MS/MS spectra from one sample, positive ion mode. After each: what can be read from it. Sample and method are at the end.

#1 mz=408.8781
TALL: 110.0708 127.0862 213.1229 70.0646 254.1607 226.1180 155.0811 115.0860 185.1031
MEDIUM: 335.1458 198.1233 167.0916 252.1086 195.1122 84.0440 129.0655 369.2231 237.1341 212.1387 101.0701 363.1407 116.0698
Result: By mass alone: 129.0655 C5H9N2O2+, 116.0698 C5H10NO2+, 115.0860 C5H11N2O+, 110.0708 C5H8N3+, 101.0701 C4H9N2O+, 84.0440 C4H6NO+, 70.0646 C4H8N+. Possible markers: 110.0708 (histidine immonium), 84.0440 (glutamate or glutamine fragment), 70.0646 (proline immonium). It comes off at 143 s.

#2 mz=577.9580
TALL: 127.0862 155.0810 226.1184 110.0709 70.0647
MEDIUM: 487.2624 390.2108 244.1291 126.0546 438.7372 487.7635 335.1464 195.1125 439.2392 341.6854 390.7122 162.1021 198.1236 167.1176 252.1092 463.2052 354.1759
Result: By mass alone: 162.1021 C9H12N3+, 110.0709 C5H8N3+, 70.0647 C4H8N+. Possible markers: 110.0709 (histidine immonium), 70.0647 (proline immonium). It comes off at 147 s.

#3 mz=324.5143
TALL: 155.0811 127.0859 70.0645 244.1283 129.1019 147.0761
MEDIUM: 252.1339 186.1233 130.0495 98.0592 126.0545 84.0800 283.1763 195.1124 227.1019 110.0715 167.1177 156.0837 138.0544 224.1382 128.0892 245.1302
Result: By mass alone: 84.0800 C5H10N+, 70.0645 C4H8N+. Possible markers: 70.0645 (proline immonium). It comes off at 147 s.

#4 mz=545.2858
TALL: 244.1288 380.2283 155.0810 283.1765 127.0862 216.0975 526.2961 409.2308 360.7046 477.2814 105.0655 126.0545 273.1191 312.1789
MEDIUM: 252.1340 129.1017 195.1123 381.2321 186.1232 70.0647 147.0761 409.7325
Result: By mass alone: 147.0761 C5H11N2O3+, 105.0655 C3H9N2O2+, 70.0647 C4H8N+. Possible markers: 70.0647 (proline immonium). It comes off at 141 s.

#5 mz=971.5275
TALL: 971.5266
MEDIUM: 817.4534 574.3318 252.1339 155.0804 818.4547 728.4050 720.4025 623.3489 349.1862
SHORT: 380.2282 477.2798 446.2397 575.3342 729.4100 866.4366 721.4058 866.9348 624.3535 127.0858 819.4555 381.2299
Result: Unassigned. It comes off at 148 s.

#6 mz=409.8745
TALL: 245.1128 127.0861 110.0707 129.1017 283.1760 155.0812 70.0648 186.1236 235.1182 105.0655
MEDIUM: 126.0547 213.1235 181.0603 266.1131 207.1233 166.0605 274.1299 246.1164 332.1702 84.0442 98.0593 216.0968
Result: By mass alone: 110.0707 C5H8N3+, 105.0655 C3H9N2O2+, 84.0442 C4H6NO+, 70.0648 C4H8N+. Possible markers: 110.0707 (histidine immonium), 70.0648 (proline immonium). It comes off at 140 s.

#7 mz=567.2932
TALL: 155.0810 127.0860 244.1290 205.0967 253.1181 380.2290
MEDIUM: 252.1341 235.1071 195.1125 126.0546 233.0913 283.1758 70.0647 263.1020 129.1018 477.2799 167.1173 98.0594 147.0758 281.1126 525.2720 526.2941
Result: By mass alone: 147.0758 C5H11N2O3+, 70.0647 C4H8N+. Possible markers: 70.0647 (proline immonium). It comes off at 148 s.

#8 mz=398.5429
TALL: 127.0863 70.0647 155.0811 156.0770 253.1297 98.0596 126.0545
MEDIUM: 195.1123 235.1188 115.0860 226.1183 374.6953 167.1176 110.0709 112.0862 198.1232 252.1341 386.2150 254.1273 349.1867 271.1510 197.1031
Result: By mass alone: 115.0860 C5H11N2O+, 112.0862 C5H10N3+, 110.0709 C5H8N3+, 70.0647 C4H8N+. Possible markers: 110.0709 (histidine immonium), 70.0647 (proline immonium). It comes off at 140 s.

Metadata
Sample origin: Homo sapiens
Instrument: maXis
Time: time point 6
Material: saliva
Extract: methanol
Title: SEED - Saliva Metabolomics
